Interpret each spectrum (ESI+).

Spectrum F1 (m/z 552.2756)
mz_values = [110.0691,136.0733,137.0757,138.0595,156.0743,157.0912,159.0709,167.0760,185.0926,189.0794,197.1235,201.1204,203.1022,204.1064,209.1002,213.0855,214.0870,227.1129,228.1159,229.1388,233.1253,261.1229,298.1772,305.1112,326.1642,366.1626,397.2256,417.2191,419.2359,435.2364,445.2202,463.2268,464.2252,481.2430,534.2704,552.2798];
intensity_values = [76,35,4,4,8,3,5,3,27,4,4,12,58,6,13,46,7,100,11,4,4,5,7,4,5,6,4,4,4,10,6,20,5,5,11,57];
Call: Likely formula C24H37N7O8 ([M+H]+, ion C24H38N7O8+). Estimated probability 0.75. Elutes at 1.6 min.
Fragment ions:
  185.0926: C8H13N2O3+
  209.1002: C8H17O6+
  229.1388: C8H17N6O2+
  261.1229: C14H17N2O3+
  445.2202: C21H29N6O5+
  463.2268: C21H31N6O6+ (C3H7NO2 lost)
  464.2252: C20H30N7O6+ (C4H8O2 lost)
  552.2798: C24H38N7O8+ precursor

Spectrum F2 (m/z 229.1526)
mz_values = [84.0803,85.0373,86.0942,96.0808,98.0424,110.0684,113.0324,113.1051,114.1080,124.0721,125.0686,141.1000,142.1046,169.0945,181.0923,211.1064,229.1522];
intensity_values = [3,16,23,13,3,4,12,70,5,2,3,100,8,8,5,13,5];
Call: Tentative composition C11H21N2O3+. A better scan would help confirm this. Some main peaks are unassigned, so the spectrum may be mixed. Elutes at 0.8 min.

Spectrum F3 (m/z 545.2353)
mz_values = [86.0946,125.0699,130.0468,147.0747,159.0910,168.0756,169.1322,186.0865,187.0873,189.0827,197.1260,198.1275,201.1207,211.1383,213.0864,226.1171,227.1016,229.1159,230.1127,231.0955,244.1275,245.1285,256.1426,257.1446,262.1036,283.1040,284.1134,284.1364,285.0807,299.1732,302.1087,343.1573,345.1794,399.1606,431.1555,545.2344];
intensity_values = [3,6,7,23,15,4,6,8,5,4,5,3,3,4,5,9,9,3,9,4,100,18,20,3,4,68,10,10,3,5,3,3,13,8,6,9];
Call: Likely formula C25H32N6O8 ([M+H]+, ion C25H33N6O8+). Estimated probability 0.82. Elutes at 1.9 min.
Ranked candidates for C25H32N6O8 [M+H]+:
  15% NC(=O)CCC(NC(=O)C(CC(=O)O)NC(=O)C(Cc1c[nH]c2ccccc12)NC(=O)C1CCCN1)C(=O)O (in silico)
  85% none of these
Fragment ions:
  125.0699: C6H9N2O+
  147.0747: C5H11N2O3+
  159.0910: C10H11N2+
  168.0756: C7H10N3O2+
  169.1322: C9H17N2O+
  186.0865: C7H12N3O3+
  187.0873: C11H11N2O+
  211.1383: C6H19N4O4+
  226.1171: C10H16N3O3+
  230.1127: C9H16N3O4+
  244.1275: C10H18N3O4+
  256.1426: C15H18N3O+
  299.1732: C18H23N2O2+
  399.1606: C15H23N6O7+
  431.1555: C20H23N4O7+
  545.2344: C25H33N6O8+ precursor

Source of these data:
Organism or sample type: Staphylococcus aureus
Acquired on: impact
Study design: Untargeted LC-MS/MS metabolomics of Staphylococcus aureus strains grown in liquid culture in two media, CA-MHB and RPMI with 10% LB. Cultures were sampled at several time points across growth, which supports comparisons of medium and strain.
Sample: strain: LAC; time: 3.5 h; medium: CA-MHB; method: positive polarity, MS2
Data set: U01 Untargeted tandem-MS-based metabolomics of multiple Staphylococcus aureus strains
